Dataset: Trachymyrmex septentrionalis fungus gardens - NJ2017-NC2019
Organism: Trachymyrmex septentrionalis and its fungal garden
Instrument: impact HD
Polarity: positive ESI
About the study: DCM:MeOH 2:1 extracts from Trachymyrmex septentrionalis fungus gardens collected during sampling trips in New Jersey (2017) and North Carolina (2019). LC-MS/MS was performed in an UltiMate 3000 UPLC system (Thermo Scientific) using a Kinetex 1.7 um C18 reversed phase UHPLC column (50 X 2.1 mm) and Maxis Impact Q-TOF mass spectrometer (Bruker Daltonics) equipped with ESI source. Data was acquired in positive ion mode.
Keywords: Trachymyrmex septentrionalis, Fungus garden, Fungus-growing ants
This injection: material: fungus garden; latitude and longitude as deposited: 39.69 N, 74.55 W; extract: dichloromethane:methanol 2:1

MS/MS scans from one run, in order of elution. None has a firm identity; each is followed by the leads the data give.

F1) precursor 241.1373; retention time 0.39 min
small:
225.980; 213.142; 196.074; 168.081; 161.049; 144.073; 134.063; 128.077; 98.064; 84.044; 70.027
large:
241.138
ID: Neutral losses: CO to 213.142. By mass alone: 84.044 C4H6NO+. Commonly read as 84.044 (glutamate or glutamine fragment), though other structures fit.

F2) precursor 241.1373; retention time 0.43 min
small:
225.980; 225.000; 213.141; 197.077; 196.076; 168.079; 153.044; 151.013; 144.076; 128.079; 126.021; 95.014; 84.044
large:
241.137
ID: By mass alone: 144.076 C5H10N3O2+, 84.044 C4H6NO+. Commonly read as 84.044 (glutamate or glutamine fragment), though other structures fit.

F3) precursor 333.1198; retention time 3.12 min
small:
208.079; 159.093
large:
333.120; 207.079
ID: Candidate ion formulas, none certain: C15H17N4O5+, score 0.20.

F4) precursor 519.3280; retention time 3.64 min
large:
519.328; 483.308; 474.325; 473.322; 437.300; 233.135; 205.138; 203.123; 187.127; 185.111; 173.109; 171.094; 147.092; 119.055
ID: Neutral losses: CH2O2 to 473.322. By mass alone: 147.092 C9H11N2+.

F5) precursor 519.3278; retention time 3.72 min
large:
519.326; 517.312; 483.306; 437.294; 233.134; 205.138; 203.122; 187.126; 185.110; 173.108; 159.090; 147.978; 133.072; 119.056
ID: Neutral losses: 2 H2O to 483.306.

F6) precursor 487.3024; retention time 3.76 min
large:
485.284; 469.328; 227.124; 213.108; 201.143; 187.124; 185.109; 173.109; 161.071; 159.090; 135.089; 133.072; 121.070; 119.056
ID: No annotation.

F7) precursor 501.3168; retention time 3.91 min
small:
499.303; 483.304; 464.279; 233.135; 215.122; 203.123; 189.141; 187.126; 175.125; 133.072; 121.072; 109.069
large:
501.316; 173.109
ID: Neutral losses: H2O to 483.304.

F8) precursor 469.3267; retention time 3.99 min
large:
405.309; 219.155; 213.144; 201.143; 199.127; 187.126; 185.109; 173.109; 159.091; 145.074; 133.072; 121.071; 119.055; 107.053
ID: Neutral losses: CH2O2 + H2O to 405.309. By mass alone: 159.091 C10H11N2+. Commonly read as 159.091 (tryptophan immonium), though other structures fit.

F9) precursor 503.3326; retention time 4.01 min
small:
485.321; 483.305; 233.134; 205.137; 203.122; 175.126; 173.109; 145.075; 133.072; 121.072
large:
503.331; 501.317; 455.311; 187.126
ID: Neutral losses: H2O to 485.321.

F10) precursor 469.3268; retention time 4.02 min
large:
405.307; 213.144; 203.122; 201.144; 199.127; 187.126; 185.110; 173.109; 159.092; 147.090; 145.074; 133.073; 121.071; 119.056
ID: By mass alone: 159.092 C10H11N2+. Commonly read as 159.092 (tryptophan immonium), though other structures fit.

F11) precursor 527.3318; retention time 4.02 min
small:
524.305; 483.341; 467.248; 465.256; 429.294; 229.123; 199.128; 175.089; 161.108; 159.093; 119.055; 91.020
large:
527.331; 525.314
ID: By mass alone: 161.108 C10H13N2+.

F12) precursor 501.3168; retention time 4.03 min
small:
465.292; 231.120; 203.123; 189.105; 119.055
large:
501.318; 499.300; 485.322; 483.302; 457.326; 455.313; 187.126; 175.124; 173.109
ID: Neutral losses: CO2 to 457.326.

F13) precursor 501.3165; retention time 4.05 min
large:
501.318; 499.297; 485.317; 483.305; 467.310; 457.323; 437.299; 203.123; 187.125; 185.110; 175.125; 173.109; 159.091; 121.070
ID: Neutral losses: H2O to 483.305, CH2O2 + H2O to 437.299. By mass alone: 159.091 C10H11N2+. Commonly read as 159.091 (tryptophan immonium), though other structures fit.

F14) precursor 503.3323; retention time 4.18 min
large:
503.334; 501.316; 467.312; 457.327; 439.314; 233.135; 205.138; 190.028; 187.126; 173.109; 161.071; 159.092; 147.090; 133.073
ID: By mass alone: 159.092 C10H11N2+. Commonly read as 159.092 (tryptophan immonium), though other structures fit.

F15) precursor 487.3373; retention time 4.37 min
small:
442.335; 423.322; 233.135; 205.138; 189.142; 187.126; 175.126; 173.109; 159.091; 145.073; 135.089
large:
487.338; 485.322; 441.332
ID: Unknown.

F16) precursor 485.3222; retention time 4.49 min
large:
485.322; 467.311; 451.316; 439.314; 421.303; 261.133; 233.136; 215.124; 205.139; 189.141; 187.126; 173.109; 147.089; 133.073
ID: Neutral losses: H2O to 467.311.

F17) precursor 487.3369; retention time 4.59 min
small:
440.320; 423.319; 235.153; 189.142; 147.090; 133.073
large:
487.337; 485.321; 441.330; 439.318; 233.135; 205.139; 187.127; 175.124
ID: Neutral losses: CH2O2 to 441.330, CH2O2 + H2O to 423.319.

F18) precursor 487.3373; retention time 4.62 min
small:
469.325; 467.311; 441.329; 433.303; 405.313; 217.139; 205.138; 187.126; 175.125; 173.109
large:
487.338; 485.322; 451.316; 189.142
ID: Neutral losses: H2O to 469.325, 2 H2O to 451.316.

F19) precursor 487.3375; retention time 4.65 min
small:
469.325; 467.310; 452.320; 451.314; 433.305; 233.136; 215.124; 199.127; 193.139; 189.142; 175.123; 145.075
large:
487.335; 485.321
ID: Neutral losses: H2O to 469.325, 2 H2O to 451.314, 3 H2O to 433.305.

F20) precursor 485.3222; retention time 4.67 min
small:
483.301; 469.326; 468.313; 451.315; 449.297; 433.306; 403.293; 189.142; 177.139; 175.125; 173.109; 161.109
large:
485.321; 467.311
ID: Neutral losses: H2O to 467.311.

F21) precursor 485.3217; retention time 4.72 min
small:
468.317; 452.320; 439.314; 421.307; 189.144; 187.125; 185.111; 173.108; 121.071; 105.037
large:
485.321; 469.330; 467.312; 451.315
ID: Neutral losses: CH2O2 to 439.314.

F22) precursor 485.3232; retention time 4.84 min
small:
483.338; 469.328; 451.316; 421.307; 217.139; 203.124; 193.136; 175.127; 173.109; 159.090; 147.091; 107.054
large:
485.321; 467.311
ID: Neutral losses: H2O to 467.311, CH2O2 + H2O to 421.307.

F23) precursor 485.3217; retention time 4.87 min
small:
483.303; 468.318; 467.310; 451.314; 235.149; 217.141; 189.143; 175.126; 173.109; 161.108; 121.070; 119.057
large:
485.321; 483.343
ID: Neutral losses: H2O to 467.310.

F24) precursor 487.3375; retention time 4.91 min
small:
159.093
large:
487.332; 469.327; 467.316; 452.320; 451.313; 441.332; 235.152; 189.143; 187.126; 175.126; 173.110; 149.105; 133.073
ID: Neutral losses: H2O to 469.327, CH2O2 to 441.332.

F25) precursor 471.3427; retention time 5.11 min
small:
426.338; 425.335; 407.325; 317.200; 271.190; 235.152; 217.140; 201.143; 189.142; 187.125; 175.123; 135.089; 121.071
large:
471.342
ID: Neutral losses: CH2O2 to 425.335.

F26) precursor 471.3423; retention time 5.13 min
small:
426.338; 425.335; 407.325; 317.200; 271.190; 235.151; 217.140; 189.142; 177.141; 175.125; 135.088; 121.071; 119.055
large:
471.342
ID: Neutral losses: CH2O2 to 425.335, CH2O2 + H2O to 407.325.

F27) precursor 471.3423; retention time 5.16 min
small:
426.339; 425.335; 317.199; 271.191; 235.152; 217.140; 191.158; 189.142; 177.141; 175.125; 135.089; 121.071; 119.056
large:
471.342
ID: Neutral losses: CH2O2 to 425.335.

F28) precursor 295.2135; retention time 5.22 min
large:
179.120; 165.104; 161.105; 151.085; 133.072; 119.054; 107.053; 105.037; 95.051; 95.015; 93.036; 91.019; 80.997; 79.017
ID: Unassigned.

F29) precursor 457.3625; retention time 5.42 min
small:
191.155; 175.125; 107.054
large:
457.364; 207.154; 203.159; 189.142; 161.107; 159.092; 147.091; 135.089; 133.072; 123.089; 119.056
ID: By mass alone: 161.107 C10H13N2+, 159.092 C10H11N2+. Commonly read as 159.092 (tryptophan immonium), though other structures fit.
